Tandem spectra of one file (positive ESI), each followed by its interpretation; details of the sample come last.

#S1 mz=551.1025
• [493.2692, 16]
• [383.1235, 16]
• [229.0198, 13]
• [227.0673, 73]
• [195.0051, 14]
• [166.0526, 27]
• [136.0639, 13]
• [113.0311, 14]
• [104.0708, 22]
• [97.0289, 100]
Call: C18H24N4O14P+; most likely C18H23N4O14P as [M+H]+. No structure assigned. Class: Pyrimidine nucleotides. Retention 1.6 min.
Ranked candidates for C18H23N4O14P [M+H]+: Uridylyl-(3',5')-uridine, O=c1ccn(C2OC(COP(=O)(O)OC3C(CO)OC(n4ccc(=O)[nH]c4=O)C3O)C(O)C2O)c(=O)[nH]1, p=0.39 | O=c1ccn(C2OC(COP(=O)(O)OC3C(O)C(CO)OC3n3ccc(=O)[nH]c3=O)C(O)C2O)c(=O)[nH]1, p=0.14 | O=c1ccn(C2OC(COP(=O)(O)OCC3OC(n4ccc(=O)[nH]c4=O)C(O)C3O)C(O)C2O)c(=O)[nH]1, p=0.11 | O=c1ccn(C2OC(COP(=O)(O)C3(O)C(CO)OC(n4ccc(=O)[nH]c4=O)C3O)C(O)C2O)c(=O)[nH]1, p=0.03 | not listed, p=0.33
Assigned peaks: 104.0708 C4H10NO2+ | 97.0289 C5H5O2+

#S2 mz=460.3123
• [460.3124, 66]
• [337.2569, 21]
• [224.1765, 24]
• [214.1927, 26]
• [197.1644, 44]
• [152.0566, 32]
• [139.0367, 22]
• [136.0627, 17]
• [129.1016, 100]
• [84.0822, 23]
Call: C21H42N5O6+; most likely C21H41N5O6 as [M+H]+. No structure assigned. Class: Polypeptides. This scan alone may not settle the call. Retention 3.5 min.
Assigned peaks: 460.3124 C21H42N5O6+ precursor | 224.1765 C12H22N3O+ | 197.1644 C11H21N2O+ | 139.0367 C5H5N3O2+• | 136.0627 C5H6N5+

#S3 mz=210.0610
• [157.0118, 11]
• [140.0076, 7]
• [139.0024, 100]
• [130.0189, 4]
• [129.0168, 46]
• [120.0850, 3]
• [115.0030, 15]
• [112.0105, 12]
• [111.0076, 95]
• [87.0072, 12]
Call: Likely Citric acid, O=C(O)CC(O)(CC(=O)O)C(=O)O (C6H8O7, [M+NH4]+). Class: Carboxylic acids and derivatives. This scan alone may not settle the call. Retention 0.4 min.
Ranked candidates for C6H8O7 [M+NH4]+: Citric acid, O=C(O)CC(O)(CC(=O)O)C(=O)O, p=0.72 | 2-(dioxiran-3-ylmethyl)-2-hydroxybutanedioic acid, O=C(O)CC(O)(CC1OO1)C(=O)O, p=0.04 | 2-[(3R)-3,5,5-trihydroxy-2-oxooxolan-3-yl]acetic acid, O=C(O)CC1(O)CC(O)(O)OC1=O, p=0.03 | 2-(1-hydroperoxyethenyl)-2-hydroxybutanedioic acid, C=C(OO)C(O)(CC(=O)O)C(=O)O, p=0.03 | not listed, p=0.18
Assigned peaks: 115.0030 C4H3O4+ | 111.0076 C5H3O3+ | 87.0072 C3H3O3+

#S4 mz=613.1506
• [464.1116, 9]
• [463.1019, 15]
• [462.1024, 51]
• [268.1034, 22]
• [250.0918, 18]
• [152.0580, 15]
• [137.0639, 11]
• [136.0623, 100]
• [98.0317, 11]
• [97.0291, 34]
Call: C20H26N10O11P+; most likely C20H25N10O11P as [M+H]+. No structure assigned. Class: Purine nucleotides. Retention 2.8 min.
Ranked candidates for C20H25N10O11P [M+H]+: Nc1nc2c(ncn2C2OC(CO)C(O)C2OP(=O)(O)OCC2OC(n3cnc4c(N)ncnc43)C(O)C2O)c(=O)[nH]1, p=0.24 | Nc1nc2c(ncn2C2OC(COP(=O)(O)OC3C(CO)OC(n4cnc5c(N)ncnc54)C3O)C(O)C2O)c(=O)[nH]1, p=0.17 | Nc1nc2c(ncn2C2OC(CO)C(OP(=O)(O)OCC3OC(n4cnc5c(N)ncnc54)C(O)C3O)C2O)c(=O)[nH]1, p=0.07 | Nc1nc2c(ncn2C2OC(COP(=O)(O)OCC3OC(n4cnc5c(N)ncnc54)C(O)C3O)C(O)C2O)c(=O)[nH]1, p=0.03 | not listed, p=0.49
Assigned peaks: 97.0291 C5H5O2+

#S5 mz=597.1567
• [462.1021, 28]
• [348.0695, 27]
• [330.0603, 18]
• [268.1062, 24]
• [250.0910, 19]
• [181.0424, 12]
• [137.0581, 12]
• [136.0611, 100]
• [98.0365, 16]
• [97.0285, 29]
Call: C20H26N10O10P+; most likely C20H25N10O10P as [M+H]+. No structure assigned. Class: Purine nucleotides. Retention 3.0 min.
Ranked candidates for C20H25N10O10P [M+H]+: Nc1ncnc2c1ncn2C1OC(COP(=O)(O)OC2C(CO)OC(n3cnc4c(N)ncnc43)C2O)C(O)C1O, p=0.22 | Nc1ncnc2c1ncn2C1OC(COP(=O)(O)OC2C(O)C(CO)OC2n2cnc3c(N)ncnc32)C(O)C1O, p=0.18 | Nc1ncnc2c1ncn2C1OC(COP(=O)(O)OCC2OC(n3cnc4c(N)ncnc43)C(O)C2O)C(O)C1O, p=0.12 | Nc1ncnc2c1ncn2C1OC(CO)C(OP(=O)(O)OC2C(CO)OC(n3cnc4c(N)ncnc43)C2O)C1O, p=0.04 | not listed, p=0.44
Assigned peaks: 97.0285 C5H5O2+

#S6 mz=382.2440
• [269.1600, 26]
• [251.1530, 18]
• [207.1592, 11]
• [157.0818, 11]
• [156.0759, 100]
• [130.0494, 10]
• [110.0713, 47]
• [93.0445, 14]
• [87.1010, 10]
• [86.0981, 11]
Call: Tentative composition C18H32N5O4+. Retention 1.9 min.
Ranked candidates for C18H31N5O4 [M+H]+: CCC(C)C(N)C(=O)NC(CC(C)C)C(=O)NC(Cc1cnc[nH]1)C(=O)O, p=0.12 | CC(C)CC(N)C(=O)NC(CC(C)C)C(=O)NC(Cc1cnc[nH]1)C(=O)O, p=0.08 | CCC(C)C(N)C(=O)NC(C(=O)NC(Cc1cnc[nH]1)C(=O)O)C(C)CC, p=0.07 | not listed, p=0.73
Assigned peaks: 269.1600 C12H21N4O3+ | 251.1530 C17H19N2+ | 156.0759 C6H10N3O2+ | 130.0494 C5H8NO3+ | 110.0713 C5H8N3+ | 93.0445 C5H5N2+

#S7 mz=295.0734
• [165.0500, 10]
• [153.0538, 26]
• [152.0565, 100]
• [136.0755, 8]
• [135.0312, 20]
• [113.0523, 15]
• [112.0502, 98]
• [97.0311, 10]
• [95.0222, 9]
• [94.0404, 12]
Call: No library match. No formula scored well. Retention 1.1 min.

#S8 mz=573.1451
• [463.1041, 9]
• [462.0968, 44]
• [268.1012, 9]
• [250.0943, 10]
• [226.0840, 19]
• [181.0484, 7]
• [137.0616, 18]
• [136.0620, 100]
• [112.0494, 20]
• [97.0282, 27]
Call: [M+H]+ of C19H25N8O11P; a weak lead is Nc1ccn(C2OC(CO)C(O)C2OP(=O)(O)OCC2OC(n3cnc4c(N)ncnc43)C(O)C2O)c(=O)n1 or something close to it. Class: Pyrimidine nucleotides. Retention 1.3 min.
Ranked candidates for C19H25N8O11P [M+H]+: Nc1ccn(C2OC(COP(=O)(O)OC3C(CO)OC(n4cnc5c(N)ncnc54)C3O)C(O)C2O)c(=O)n1, p=0.17 | Nc1ccn(C2OC(COP(=O)(O)OC3C(O)C(CO)OC3n3cnc4c(N)ncnc43)C(O)C2O)c(=O)n1, p=0.15 | Nc1ccn(C2OC(CO)C(O)C2OP(=O)(O)OCC2OC(n3cnc4c(N)ncnc43)C(O)C2O)c(=O)n1, p=0.13 | CpA, Nc1ccn(C2OC(CO)C(OP(=O)(O)OCC3OC(n4cnc5c(N)ncnc54)C(O)C3O)C2O)c(=O)n1, p=0.05 | not listed, p=0.50
Assigned peaks: 136.0620 C5H6N5+ | 97.0282 C5H5O2+

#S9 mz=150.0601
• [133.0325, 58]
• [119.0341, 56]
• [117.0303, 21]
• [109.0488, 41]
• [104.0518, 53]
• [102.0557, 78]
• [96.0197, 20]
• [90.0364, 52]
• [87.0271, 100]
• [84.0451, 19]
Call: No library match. No formula scored well. Losses from the precursor: NH3 to 133.0325, CH4S to 102.0557. Low-mass fragments fit 102.0557 C4H8NO2+. Retention 0.4 min.

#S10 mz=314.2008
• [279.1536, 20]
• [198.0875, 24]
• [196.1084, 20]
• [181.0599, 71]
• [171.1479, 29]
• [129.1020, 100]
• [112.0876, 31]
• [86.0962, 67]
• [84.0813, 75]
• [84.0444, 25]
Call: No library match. No formula scored well. Low-mass fragments fit 86.0962 C5H12N+, 84.0813 C5H10N+, 84.0444 C4H6NO+. Possible markers: 86.0962 (leucine or isoleucine immonium), 84.0813 (lysine or pipecolate immonium), 84.0444 (glutamate or glutamine fragment). Retention 3.9 min.

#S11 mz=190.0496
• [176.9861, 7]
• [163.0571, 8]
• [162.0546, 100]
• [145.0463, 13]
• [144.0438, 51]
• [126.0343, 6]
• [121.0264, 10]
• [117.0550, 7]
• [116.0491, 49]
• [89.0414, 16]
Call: Likely Kynurenic acid, O=C(O)c1cc(=O)c2ccccc2[nH]1 (C10H7NO3, [M+H]+). Class: Quinolines and derivatives. This scan alone may not settle the call. Retention 3.7 min.
Ranked candidates for C10H7NO3 [M+H]+: Kynurenic acid, O=C(O)c1cc(=O)c2ccccc2[nH]1, p=0.74 | 8-hydroxy-2-quinolinecarboxylic acid, O=C(O)c1ccc2cccc(O)c2n1, p=0.05 | not listed, p=0.21
Assigned peaks: 162.0546 C9H8NO2+ | 144.0438 C9H6NO+ | 116.0491 C8H6N+

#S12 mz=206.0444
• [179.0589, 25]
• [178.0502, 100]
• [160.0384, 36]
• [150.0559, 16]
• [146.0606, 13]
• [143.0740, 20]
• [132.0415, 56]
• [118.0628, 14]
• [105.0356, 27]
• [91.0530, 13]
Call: C10H8NO4+; most likely C10H7NO4 as [M+H]+. No structure assigned. Retention 2.7 min.

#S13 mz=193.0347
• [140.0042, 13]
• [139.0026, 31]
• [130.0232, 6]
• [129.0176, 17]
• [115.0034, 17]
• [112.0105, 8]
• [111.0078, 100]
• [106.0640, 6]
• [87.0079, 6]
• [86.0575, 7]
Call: Likely Citric acid, O=C(O)CC(O)(CC(=O)O)C(=O)O (C6H8O7, [M+H]+). Class: Carboxylic acids and derivatives. This scan alone may not settle the call. Retention 0.4 min.
Ranked candidates for C6H8O7 [M+H]+: Citric acid, O=C(O)CC(O)(CC(=O)O)C(=O)O, p=0.81 | not listed, p=0.19
Assigned peaks: 129.0176 C5H5O4+ | 115.0034 C4H3O4+ | 111.0078 C5H3O3+ | 87.0079 C3H3O3+

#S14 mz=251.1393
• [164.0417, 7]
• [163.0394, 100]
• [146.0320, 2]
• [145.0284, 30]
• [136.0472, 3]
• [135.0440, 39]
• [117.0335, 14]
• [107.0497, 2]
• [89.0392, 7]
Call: Likely Caffeoyl putrescin, NCCCCNC(=O)C=Cc1ccc(O)c(O)c1 (C13H18N2O3, [M+H]+). Class: Cinnamic acids and derivatives. Retention 2.9 min.
Ranked candidates for C13H18N2O3 [M+H]+: Caffeoyl putrescin, NCCCCNC(=O)C=Cc1ccc(O)c(O)c1, p=0.88 | not listed, p=0.12
Assigned peaks: 163.0394 C9H7O3+ caffeoyl acylium | 135.0440 C8H7O2+ | 117.0335 C8H5O+ | 89.0392 C7H5+

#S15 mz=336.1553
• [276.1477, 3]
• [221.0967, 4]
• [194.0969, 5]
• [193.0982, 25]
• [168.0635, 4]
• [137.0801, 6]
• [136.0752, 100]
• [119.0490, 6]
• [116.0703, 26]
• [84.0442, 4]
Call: [M+H]+ of C16H21N3O5; a weak lead is Gly-Tyr-Pro, NCC(=O)NC(Cc1ccc(O)cc1)C(=O)N1CCCC1C(=O)O or something close to it. Class: Carboxylic acids and derivatives. Retention 3.5 min.
Ranked candidates for C16H21N3O5 [M+H]+: Gly-Tyr-Pro, NCC(=O)NC(Cc1ccc(O)cc1)C(=O)N1CCCC1C(=O)O, p=0.43 | Tyr-Gly-Pro, NC(Cc1ccc(O)cc1)C(=O)NCC(=O)N1CCCC1C(=O)O, p=0.05 | not listed, p=0.52
Assigned peaks: 194.0969 C14H12N+ | 193.0982 C10H13N2O2+ | 136.0752 C8H10NO+ | 119.0490 C8H7O+ | 116.0703 C5H10NO2+

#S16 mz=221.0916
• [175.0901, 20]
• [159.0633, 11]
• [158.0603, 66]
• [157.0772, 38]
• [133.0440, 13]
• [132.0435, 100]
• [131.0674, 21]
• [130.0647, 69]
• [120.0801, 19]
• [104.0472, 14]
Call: Tentatively Oxindolylalanine, NC(CC1C(=O)Nc2ccccc21)C(=O)O (C11H12N2O3, [M+H]+). Retention 1.3 min.
Ranked candidates for C11H12N2O3 [M+H]+: Oxindolylalanine, NC(CC1C(=O)Nc2ccccc21)C(=O)O, p=0.51 | 2-amino-3-(3-hydroxyindol-3-yl)propanoic acid, NC(CC1(O)C=Nc2ccccc21)C(=O)O, p=0.03 | NC1CC2(O)C(O)c3ccccc3N2C1=O (in silico), p=0.03 | not listed, p=0.43
Assigned peaks: 158.0603 C10H8NO+ | 157.0772 C10H9N2+ | 132.0435 C8H6NO+ | 130.0647 C9H8N+

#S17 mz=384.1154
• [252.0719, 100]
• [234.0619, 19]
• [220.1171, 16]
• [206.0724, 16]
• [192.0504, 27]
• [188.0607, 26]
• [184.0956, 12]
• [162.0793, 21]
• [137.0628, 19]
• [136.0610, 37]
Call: Likely S-N6-succinyladenosine, O=C(O)CC(Nc1ncnc2c1ncn2C1OC(CO)C(O)C1O)C(=O)O (C14H17N5O8, [M+H]+). Retention 3.0 min.
Ranked candidates for C14H17N5O8 [M+H]+: S-N6-succinyladenosine, O=C(O)CC(Nc1ncnc2c1ncn2C1OC(CO)C(O)C1O)C(=O)O, p=0.79 | not listed, p=0.21
Assigned peaks: 206.0724 C13H8N3+ | 162.0793 C9H10N2O+•

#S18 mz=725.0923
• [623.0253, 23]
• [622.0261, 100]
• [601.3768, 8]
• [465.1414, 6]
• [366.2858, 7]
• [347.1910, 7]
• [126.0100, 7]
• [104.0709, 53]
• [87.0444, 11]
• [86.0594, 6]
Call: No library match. No formula scored well. Low-mass fragments fit 104.0709 C4H10NO2+, 87.0444 C4H7O2+, 86.0594 C4H8NO+. Retention 1.4 min.

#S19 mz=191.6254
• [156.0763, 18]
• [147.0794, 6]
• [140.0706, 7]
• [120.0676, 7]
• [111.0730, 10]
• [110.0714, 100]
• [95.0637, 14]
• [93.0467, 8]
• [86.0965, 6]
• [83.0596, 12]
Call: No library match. No formula scored well. Retention 1.9 min.

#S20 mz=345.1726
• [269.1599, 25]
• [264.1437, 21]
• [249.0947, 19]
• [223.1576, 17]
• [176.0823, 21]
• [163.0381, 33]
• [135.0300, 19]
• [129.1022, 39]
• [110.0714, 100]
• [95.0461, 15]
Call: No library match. No formula scored well. Retention 3.7 min.

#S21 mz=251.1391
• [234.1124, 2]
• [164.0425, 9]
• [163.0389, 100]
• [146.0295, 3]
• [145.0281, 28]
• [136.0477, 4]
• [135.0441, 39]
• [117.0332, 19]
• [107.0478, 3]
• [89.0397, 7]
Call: Likely Caffeoyl putrescin, NCCCCNC(=O)C=Cc1ccc(O)c(O)c1 (C13H18N2O3, [M+H]+). Class: Cinnamic acids and derivatives. Retention 2.8 min.
Ranked candidates for C13H18N2O3 [M+H]+: Caffeoyl putrescin, NCCCCNC(=O)C=Cc1ccc(O)c(O)c1, p=0.88 | not listed, p=0.12
Assigned peaks: 163.0389 C9H7O3+ caffeoyl acylium | 135.0441 C8H7O2+ | 117.0332 C8H5O+ | 89.0397 C7H5+

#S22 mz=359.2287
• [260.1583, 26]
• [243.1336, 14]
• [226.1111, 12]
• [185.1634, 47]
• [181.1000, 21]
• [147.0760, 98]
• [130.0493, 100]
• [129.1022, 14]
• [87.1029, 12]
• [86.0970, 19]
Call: Tentative composition C16H31N4O5+. Retention 1.5 min.
Ranked candidates for C16H30N4O5 [M+H]+: Val-Ile-Gln, CCC(C)C(NC(=O)C(N)C(C)C)C(=O)NC(CCC(N)=O)C(=O)O, p=0.15 | Leu-Val-Gln, CC(C)CC(N)C(=O)NC(C(=O)NC(CCC(N)=O)C(=O)O)C(C)C, p=0.08 | Ile-Val-Gln, CCC(C)C(N)C(=O)NC(C(=O)NC(CCC(N)=O)C(=O)O)C(C)C, p=0.08 | Val-Leu-Gln, CC(C)CC(NC(=O)C(N)C(C)C)C(=O)NC(CCC(N)=O)C(=O)O, p=0.07 | not listed, p=0.62
Assigned peaks: 243.1336 C11H19N2O4+ | 226.1111 C14H14N2O+• | 181.1000 C14H13+ | 147.0760 C5H11N2O3+ | 130.0493 C5H8NO3+ | 86.0970 C5H12N+

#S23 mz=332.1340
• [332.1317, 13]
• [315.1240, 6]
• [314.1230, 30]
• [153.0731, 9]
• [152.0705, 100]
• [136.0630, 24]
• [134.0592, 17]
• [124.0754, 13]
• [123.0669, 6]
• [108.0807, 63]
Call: [M+H]+ of C14H21NO8; a weak lead is Pyridoxine + O-Hex, Cc1ncc(COC2OC(CO)C(O)C(O)C2O)c(CO)c1O or something close to it. Class: Pyridines and derivatives. Retention 0.5 min.
Ranked candidates for C14H21NO8 [M+H]+: Pyridoxine + O-Hex, Cc1ncc(COC2OC(CO)C(O)C(O)C2O)c(CO)c1O, p=0.24 | Cc1ncc(COCC2OC(O)C(O)C(O)C2O)c(CO)c1O, p=0.06 | Cc1ncc(COC2(CO)OC(CO)C(O)C2O)c(CO)c1O, p=0.04 | not listed, p=0.66
Assigned peaks: 332.1317 C14H22NO8+ precursor | 314.1230 C14H20NO7+ | 152.0705 C8H10NO2+ | 134.0592 C8H8NO+ | 124.0754 C7H10NO+ | 108.0807 C7H10N+

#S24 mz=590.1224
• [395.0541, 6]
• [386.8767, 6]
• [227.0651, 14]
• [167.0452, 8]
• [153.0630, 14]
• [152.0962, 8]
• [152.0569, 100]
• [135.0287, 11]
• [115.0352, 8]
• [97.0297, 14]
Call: [M+H]+ of C19H24N7O13P; a weak lead is Nc1nc2c(ncn2C2OC(COP(=O)(O)OCC3OC(n4ccc(=O)[nH]c4=O)C(O)C3O)C(O)C2O)c(=O)[nH]1 or something close to it. Class: Purine nucleotides. Retention 2.5 min.
Ranked candidates for C19H24N7O13P [M+H]+: Nc1nc2c(ncn2C2OC(CO)C(OP(=O)(O)OCC3OC(n4ccc(=O)[nH]c4=O)C(O)C3O)C2O)c(=O)[nH]1, p=0.10 | N=c1nc(O)c2ncn(C3OC(COP(=O)(O)OC4C(O)C(CO)OC4n4ccc(O)nc4=O)C(O)C3O)c2[nH]1, p=0.06 | Nc1nc2c(ncn2C2OC(COP(=O)(O)OC3C(CO)OC(n4ccc(=O)[nH]c4=O)C3O)C(O)C2O)c(=O)[nH]1, p=0.05 | Nc1nc2c(ncn2C2OC(COP(=O)(O)OCC3OC(n4ccc(=O)[nH]c4=O)C(O)C3O)C(O)C2O)c(=O)[nH]1, p=0.04 | not listed, p=0.75
Assigned peaks: 152.0569 C5H6N5O+ | 135.0287 C4H7O5+

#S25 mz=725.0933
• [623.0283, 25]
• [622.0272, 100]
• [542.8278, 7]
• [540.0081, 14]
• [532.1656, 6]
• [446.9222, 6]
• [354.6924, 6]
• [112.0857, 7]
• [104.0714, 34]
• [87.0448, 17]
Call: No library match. No formula scored well. Low-mass fragments fit 104.0714 C4H10NO2+, 87.0448 C4H7O2+. Retention 1.3 min.

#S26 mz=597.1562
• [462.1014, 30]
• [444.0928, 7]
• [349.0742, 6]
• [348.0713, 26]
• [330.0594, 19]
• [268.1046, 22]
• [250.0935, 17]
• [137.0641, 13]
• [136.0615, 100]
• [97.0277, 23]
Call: [M+H]+ of C20H25N10O10P; a weak lead is Nc1ncnc2c1ncn2C1OC(COP(=O)(O)OC2C(CO)OC(n3cnc4c(N)ncnc43)C2O)C(O)C1O or something close to it. Class: Purine nucleotides. Retention 3.0 min.
Ranked candidates for C20H25N10O10P [M+H]+: Nc1ncnc2c1ncn2C1OC(COP(=O)(O)OC2C(CO)OC(n3cnc4c(N)ncnc43)C2O)C(O)C1O, p=0.27 | Nc1ncnc2c1ncn2C1OC(COP(=O)(O)OC2C(O)C(CO)OC2n2cnc3c(N)ncnc32)C(O)C1O, p=0.18 | Nc1ncnc2c1ncn2C1OC(COP(=O)(O)OCC2OC(n3cnc4c(N)ncnc43)C(O)C2O)C(O)C1O, p=0.03 | Nc1ncnc2c1ncn2C1OC(CO)C(OP(=O)(O)OC2C(CO)OC(n3cnc4c(N)ncnc43)C2O)C1O, p=0.03 | not listed, p=0.49
Assigned peaks: 97.0277 C5H5O2+

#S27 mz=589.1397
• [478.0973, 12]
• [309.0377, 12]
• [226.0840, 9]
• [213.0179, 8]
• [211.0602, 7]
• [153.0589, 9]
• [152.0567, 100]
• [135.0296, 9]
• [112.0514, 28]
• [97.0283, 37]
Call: [M+H]+ of C19H25N8O12P; a weak lead is Nc1ccn(C2OC(COP(=O)(O)OC3C(CO)OC(n4cnc5c(=O)[nH]c(N)nc54)C3O)C(O)C2O)c(=O)n1 or something close to it. Retention 1.1 min.
Ranked candidates for C19H25N8O12P [M+H]+: Nc1ccn(C2OC(COP(=O)(O)OC3C(CO)OC(n4cnc5c(=O)[nH]c(N)nc54)C3O)C(O)C2O)c(=O)n1, p=0.14 | N=c1ccn(C2OC(CO)C(O)C2OP(=O)(O)OCC2OC(n3cnc4c(O)nc(=N)[nH]c43)C(O)C2O)c(O)n1, p=0.12 | Nc1ccn(C2OC(CO)C(OP(=O)(O)OCC3OC(n4cnc5c(=O)[nH]c(N)nc54)C(O)C3O)C2O)c(=O)n1, p=0.06 | not listed, p=0.68
Assigned peaks: 152.0567 C5H6N5O+ | 97.0283 C5H5O2+

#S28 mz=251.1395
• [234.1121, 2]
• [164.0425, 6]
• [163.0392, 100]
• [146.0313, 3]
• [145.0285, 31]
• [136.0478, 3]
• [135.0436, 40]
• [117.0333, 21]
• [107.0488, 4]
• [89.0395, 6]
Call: Likely Caffeoyl putrescin, NCCCCNC(=O)C=Cc1ccc(O)c(O)c1 (C13H18N2O3, [M+H]+). Class: Cinnamic acids and derivatives. Retention 2.8 min.
Ranked candidates for C13H18N2O3 [M+H]+: Caffeoyl putrescin, NCCCCNC(=O)C=Cc1ccc(O)c(O)c1, p=0.88 | not listed, p=0.12
Assigned peaks: 163.0392 C9H7O3+ caffeoyl acylium | 135.0436 C8H7O2+ | 117.0333 C8H5O+ | 107.0488 C7H7O+ | 89.0395 C7H5+

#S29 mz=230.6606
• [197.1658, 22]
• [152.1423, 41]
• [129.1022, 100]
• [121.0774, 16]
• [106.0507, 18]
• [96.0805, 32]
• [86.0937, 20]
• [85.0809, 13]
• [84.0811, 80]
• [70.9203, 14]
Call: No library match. No formula scored well. Retention 3.5 min.

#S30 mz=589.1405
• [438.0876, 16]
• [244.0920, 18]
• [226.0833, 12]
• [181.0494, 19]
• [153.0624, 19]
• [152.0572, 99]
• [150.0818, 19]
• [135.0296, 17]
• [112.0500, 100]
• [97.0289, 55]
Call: [M+H]+ of C19H25N8O12P; a weak lead is Nc1ccn(C2OC(COP(=O)(O)OC3C(O)C(CO)OC3n3cnc4c(=O)[nH]c(N)nc43)C(O)C2O)c(=O)n1 or something close to it. Retention 1.7 min.
Ranked candidates for C19H25N8O12P [M+H]+: Nc1ccn(C2OC(COP(=O)(O)OC3C(CO)OC(n4cnc5c(=O)[nH]c(N)nc54)C3O)C(O)C2O)c(=O)n1, p=0.24 | Nc1ccn(C2OC(CO)C(OP(=O)(O)OCC3OC(n4cnc5c(=O)[nH]c(N)nc54)C(O)C3O)C2O)c(=O)n1, p=0.17 | Nc1ccn(C2OC(COP(=O)(O)OC3C(O)C(CO)OC3n3cnc4c(=O)[nH]c(N)nc43)C(O)C2O)c(=O)n1, p=0.09 | N=c1ccn(C2OC(CO)C(O)C2OP(=O)(O)OCC2OC(n3cnc4c(O)nc(=N)[nH]c43)C(O)C2O)c(O)n1, p=0.07 | Nc1ccn(C2OC(CO)C(OP(=O)(O)C(O)C3OC(n4cnc5c(=O)[nH]c(N)nc54)C(O)C3O)C2O)c(=O)n1, p=0.04 | not listed, p=0.39
Assigned peaks: 112.0500 C4H6N3O+ | 97.0289 C5H5O2+

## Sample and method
Sample origin: Solanum tuberosum
MS platform: maXis Impact
Preparation in this study: Potato samples processed by six cooking methods, extracted, 5 ul injected on C18 reversed-phase UHPLC, Bruker maXis Impact, positive-mode LC-MS/MS.
Study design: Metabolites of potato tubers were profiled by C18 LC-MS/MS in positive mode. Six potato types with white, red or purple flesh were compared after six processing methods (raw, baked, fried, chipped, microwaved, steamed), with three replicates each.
Flesh color: White
Material: potato tuber
Method: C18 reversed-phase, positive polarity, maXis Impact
Strain: Atlantic
Treatment: Microwaved
Data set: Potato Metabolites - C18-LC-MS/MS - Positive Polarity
Tags: Potato metabolites
